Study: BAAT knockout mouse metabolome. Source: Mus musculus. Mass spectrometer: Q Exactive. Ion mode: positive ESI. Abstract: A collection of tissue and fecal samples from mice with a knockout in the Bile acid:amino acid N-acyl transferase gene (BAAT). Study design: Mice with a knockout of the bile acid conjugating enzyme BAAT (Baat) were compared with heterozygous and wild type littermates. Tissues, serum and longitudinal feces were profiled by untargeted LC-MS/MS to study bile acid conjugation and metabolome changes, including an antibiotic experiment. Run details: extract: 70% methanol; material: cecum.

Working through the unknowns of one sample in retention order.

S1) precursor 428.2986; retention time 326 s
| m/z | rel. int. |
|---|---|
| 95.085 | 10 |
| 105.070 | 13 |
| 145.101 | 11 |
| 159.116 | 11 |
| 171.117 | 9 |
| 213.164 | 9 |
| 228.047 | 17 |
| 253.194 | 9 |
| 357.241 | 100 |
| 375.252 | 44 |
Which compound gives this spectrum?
Likely formula C23H38O6 ([M+NH4]+, ion C23H42NO6+). Likely class: Steroids and steroid derivatives.
Assigned peaks: 375.252: C23H35O4+ | 357.241: C23H33O3+ | 213.164: C16H21+ | 171.117: C13H15+ | 159.116: C12H15+ | 145.101: C11H13+ | 105.070: C8H9+ | 95.085: C7H11+
Possible structures for C23H38O6 [M+NH4]+ (probability): CC(C(O)C(=O)O)C1CCC2C3C(O)CC4CC(O)CCC4(C)C3CC(O)C12C (in silico): 0.10 | CC12CCC3C(C(O)CC4CC(O)CCC43C)C1CCC2CCC(O)(O)C(=O)O: 0.03 | none of these: 0.87

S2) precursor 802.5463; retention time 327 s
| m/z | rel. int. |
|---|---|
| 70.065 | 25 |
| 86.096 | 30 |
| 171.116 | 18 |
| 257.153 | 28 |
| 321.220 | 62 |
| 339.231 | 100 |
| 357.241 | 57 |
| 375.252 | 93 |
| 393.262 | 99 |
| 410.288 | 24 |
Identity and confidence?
Likely formula C23H36O5 ([2M+NH4]+, ion C46H76NO10+). Another ion of the same compound would help confirm this.
Assigned peaks: 410.288: C23H40NO5+ | 393.262: C23H37O5+ | 375.252: C23H35O4+ | 357.241: C23H33O3+ | 339.231: C23H31O2+ | 321.220: C23H29O+ | 257.153: C17H21O2+ | 171.116: C13H15+ | 86.096: C5H12N+ | 70.065: C4H8N+

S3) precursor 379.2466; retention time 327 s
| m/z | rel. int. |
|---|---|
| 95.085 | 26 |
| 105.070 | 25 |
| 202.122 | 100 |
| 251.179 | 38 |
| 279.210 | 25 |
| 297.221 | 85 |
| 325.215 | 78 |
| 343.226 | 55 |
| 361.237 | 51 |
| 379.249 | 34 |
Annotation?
Precursor loses H2O to 361.237, 2 H2O to 343.226, 3 H2O to 325.215. Small ions: 105.070 C8H9+, 95.085 C7H11+. No confident formula. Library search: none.

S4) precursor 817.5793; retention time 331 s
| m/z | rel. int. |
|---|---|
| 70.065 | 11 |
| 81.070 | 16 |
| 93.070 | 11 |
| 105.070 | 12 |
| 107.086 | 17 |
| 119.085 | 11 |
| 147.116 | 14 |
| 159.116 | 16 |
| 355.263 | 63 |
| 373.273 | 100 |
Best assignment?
Small ions: 159.116 C12H15+, 147.116 C11H15+, 119.085 C9H11+, 107.086 C8H11+, 105.070 C8H9+, 93.070 C7H9+, 81.070 C6H9+, 70.065 C4H8N+. No confident formula. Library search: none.

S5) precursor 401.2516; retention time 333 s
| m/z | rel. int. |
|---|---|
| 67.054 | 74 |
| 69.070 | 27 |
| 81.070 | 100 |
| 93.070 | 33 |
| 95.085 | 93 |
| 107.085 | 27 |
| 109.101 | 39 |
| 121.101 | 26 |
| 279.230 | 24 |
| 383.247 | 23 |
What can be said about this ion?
Likely formula C21H36O7 ([M+H]+, ion C21H37O7+).
Assigned peaks: 121.101: C9H13+ | 109.101: C8H13+ | 107.085: C8H11+ | 95.085: C7H11+ | 93.070: C7H9+ | 81.070: C6H9+ | 69.070: C5H9+ | 67.054: C5H7+

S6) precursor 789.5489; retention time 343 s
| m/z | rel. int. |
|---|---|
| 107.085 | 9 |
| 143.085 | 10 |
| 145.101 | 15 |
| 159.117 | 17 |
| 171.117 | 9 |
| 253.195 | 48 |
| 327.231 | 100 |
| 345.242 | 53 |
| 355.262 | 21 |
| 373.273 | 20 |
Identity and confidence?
Composition C46H77O10+; not identified further. This scan alone may not settle the call.
Assigned peaks: 373.273: C24H37O3+ | 355.262: C24H35O2+ | 345.242: C22H33O3+ | 327.231: C22H31O2+ | 253.195: C19H25+ | 171.117: C13H15+ | 159.117: C12H15+ | 145.101: C11H13+ | 143.085: C11H11+ | 107.085: C8H11+
Possible structures for C23H38O5 [2M+H]+ (probability): Norcholic acid, CC(CC(=O)O)C1CCC2C3C(O)CC4CC(O)CCC4(C)C3CC(O)C12C: 0.30 | Noravicholic acid, CC(CC(=O)O)C1C(O)CC2C3C(O)CC4CC(O)CCC4(C)C3CCC21C: 0.13 | none of these: 0.57

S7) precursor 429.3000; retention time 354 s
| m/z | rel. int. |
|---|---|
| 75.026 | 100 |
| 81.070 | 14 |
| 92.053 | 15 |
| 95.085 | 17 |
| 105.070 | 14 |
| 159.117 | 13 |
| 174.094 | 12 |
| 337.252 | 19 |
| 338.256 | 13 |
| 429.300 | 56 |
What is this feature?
Composition C27H41O4+; not identified further. This scan alone may not settle the call.

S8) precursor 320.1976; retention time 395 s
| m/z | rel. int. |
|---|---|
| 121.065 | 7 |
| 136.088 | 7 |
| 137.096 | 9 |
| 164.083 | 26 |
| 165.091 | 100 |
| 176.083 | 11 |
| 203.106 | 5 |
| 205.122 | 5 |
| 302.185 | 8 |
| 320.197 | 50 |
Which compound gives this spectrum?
Tentative formulas, best first: C15H31NO4P+, score 0.63; C17H26N3O3+, score 0.35. If right, neutral C15H30NO4P, [M+H]+. If C15H31NO4P+: assigned ions: 137.096 C9H13O+, 121.065 C8H9O+. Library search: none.

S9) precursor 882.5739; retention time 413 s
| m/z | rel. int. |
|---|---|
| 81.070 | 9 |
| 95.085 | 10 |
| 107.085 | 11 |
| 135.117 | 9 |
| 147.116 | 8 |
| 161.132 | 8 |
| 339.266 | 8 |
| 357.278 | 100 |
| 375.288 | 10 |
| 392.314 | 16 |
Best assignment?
Small ions: 161.132 C12H17+, 147.116 C11H15+, 135.117 C10H15+, 107.085 C8H11+, 95.085 C7H11+, 81.070 C6H9+. No confident formula. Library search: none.

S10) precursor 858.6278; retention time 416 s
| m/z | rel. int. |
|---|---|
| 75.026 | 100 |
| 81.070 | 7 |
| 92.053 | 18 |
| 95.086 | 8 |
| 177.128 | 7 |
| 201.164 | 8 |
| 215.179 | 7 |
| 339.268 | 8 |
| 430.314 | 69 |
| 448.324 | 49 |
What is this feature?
Tentative composition C47H88NO12+.

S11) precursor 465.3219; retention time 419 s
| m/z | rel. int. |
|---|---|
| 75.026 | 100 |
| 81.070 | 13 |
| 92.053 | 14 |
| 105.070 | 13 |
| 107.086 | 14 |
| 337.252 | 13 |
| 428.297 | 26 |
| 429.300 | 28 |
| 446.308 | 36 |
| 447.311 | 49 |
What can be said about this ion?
Likely formula C27H45NO3S ([M+H]+, ion C27H46NO3S+). Likely class: Steroids and steroid derivatives. The selected precursor is its M+1 isotope peak.

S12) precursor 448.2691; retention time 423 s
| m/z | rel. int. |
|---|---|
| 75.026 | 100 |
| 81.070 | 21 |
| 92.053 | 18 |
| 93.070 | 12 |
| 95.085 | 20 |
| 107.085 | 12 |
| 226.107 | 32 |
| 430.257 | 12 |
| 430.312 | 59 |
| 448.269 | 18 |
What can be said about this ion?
Tentative composition C25H38NO6+.

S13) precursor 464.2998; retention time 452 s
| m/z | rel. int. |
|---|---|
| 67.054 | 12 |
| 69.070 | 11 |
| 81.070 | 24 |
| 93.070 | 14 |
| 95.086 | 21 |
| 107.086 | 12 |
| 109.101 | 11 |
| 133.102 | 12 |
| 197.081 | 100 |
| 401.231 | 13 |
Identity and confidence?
Tentative composition C26H42NO6+.
Assigned peaks: 401.231: C24H33O5+ | 197.081: C10H13O4+ | 133.102: C10H13+ | 109.101: C8H13+ | 107.086: C8H11+ | 95.086: C7H11+ | 93.070: C7H9+ | 81.070: C6H9+ | 69.070: C5H9+ | 67.054: C5H7+

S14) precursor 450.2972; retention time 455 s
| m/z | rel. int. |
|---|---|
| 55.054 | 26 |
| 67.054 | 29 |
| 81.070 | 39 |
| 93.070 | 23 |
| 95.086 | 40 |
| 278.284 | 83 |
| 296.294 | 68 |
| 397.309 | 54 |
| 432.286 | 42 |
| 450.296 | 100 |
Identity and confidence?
Probably LPE O-17:2, C22H44NO6P, as [M+H]+.
Assigned peaks: 450.296: C22H45NO6P+ precursor | 432.286: C22H43NO5P+ | 296.294: C19H38NO+ | 278.284: C19H36N+ | 95.086: C7H11+ | 93.070: C7H9+ | 81.070: C6H9+ | 67.054: C5H7+ | 55.054: C4H7+

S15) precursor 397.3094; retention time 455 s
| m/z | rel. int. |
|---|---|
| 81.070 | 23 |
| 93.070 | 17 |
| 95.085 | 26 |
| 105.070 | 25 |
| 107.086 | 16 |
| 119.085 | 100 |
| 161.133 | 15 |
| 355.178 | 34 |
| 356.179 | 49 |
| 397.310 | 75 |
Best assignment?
Tentative composition C27H41O2+.
Assigned peaks: 397.310: C27H41O2+ precursor | 161.133: C12H17+ | 119.085: C9H11+ | 107.086: C8H11+ | 105.070: C8H9+ | 95.085: C7H11+ | 93.070: C7H9+ | 81.070: C6H9+

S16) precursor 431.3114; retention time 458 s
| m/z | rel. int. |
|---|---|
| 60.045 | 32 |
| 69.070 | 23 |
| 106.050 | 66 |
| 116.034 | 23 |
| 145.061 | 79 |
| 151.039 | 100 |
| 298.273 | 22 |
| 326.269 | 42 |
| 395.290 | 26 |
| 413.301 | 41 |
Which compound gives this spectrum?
Likely formula C22H42N2O6 ([M+H]+, ion C22H43N2O6+). Likely class: Carboxylic acids and derivatives.
Assigned peaks: 413.301: C22H41N2O5+ | 395.290: C22H39N2O4+ | 326.269: C19H36NO3+ | 298.273: C18H36NO2+ | 151.039: C8H7O3+ | 145.061: C5H9N2O3+ | 116.034: C4H6NO3+ | 106.050: C3H8NO3+ | 69.070: C5H9+ | 60.045: C2H6NO+
Possible structures for C22H42N2O6 [M+H]+ (probability): N-3-hydroxy-13-methyl-hexadecanoyl glycyl-serine, CC(C)CCCCCCCCCCCC(O)CC(=O)NCC(=O)NC(CO)C(=O)O: 0.15 | CCCCCCCCCCCCCCC(O)CC(=O)NCC(=O)NC(CO)C(=O)O (in silico): 0.05 | CCCC(C)CCCCCCCCCC(O)CC(=O)NCC(=O)NC(CO)C(=O)O: 0.03 | none of these: 0.77

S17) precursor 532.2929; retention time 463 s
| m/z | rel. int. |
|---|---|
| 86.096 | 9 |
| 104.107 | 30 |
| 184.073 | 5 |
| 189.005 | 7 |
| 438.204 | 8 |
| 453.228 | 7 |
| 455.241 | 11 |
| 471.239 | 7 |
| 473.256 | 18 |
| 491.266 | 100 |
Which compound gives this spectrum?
Small ions: 104.107 C5H14NO+, 86.096 C5H12N+. Commonly read as 104.107 (choline), though other structures fit. No confident formula. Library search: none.

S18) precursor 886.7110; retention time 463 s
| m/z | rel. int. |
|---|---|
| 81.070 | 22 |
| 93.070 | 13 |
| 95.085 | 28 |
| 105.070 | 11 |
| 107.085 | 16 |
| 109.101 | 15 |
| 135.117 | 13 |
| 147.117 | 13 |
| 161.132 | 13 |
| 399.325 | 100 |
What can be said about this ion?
Likely formula C27H46O4 ([2M+NH4]+, ion C54H96NO8+). Likely class: Steroids and steroid derivatives. Another ion of the same compound would help confirm this.
Assigned peaks: 399.325: C27H43O2+ | 161.132: C12H17+ | 147.117: C11H15+ | 135.117: C10H15+ | 109.101: C8H13+ | 107.085: C8H11+ | 105.070: C8H9+ | 95.085: C7H11+ | 93.070: C7H9+ | 81.070: C6H9+

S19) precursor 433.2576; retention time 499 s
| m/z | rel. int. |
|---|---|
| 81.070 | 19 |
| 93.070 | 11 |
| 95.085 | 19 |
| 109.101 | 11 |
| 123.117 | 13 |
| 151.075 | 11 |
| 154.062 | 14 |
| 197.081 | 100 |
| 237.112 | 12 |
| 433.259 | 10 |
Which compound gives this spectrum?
Tentative composition C25H37O6+. Likely class: Prenol lipids.
Assigned peaks: 433.259: C25H37O6+ precursor | 237.112: C13H17O4+ | 197.081: C10H13O4+ | 154.062: C8H10O3+• | 151.075: C9H11O2+ | 123.117: C9H15+ | 109.101: C8H13+ | 95.085: C7H11+ | 93.070: C7H9+ | 81.070: C6H9+

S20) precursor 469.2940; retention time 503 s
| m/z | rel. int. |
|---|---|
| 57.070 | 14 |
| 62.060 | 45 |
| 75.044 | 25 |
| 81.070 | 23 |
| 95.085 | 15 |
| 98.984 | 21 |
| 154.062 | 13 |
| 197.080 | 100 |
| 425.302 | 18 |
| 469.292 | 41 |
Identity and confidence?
Tentative composition C29H41O5+.
Assigned peaks: 469.292: C29H41O5+ precursor | 197.080: C10H13O4+ | 154.062: C8H10O3+• | 95.085: C7H11+ | 81.070: C6H9+ | 75.044: C3H7O2+ | 57.070: C4H9+

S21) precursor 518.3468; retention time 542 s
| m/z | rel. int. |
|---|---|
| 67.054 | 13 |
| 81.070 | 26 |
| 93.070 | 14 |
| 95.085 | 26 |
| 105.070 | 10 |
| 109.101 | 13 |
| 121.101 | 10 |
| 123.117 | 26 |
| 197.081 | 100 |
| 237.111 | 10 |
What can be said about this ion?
Likely formula C30H44O6 ([M+NH4]+, ion C30H48NO6+). Likely class: Prenol lipids.
Assigned peaks: 237.111: C13H17O4+ | 197.081: C10H13O4+ | 123.117: C9H15+ | 121.101: C9H13+ | 109.101: C8H13+ | 105.070: C8H9+ | 95.085: C7H11+ | 93.070: C7H9+ | 81.070: C6H9+ | 67.054: C5H7+

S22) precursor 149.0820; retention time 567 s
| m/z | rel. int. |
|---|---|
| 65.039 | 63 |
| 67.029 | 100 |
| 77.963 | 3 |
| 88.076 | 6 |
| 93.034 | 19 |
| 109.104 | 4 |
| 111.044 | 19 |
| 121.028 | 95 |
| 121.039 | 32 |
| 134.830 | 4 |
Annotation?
Composition C7H9N4+; not identified further.
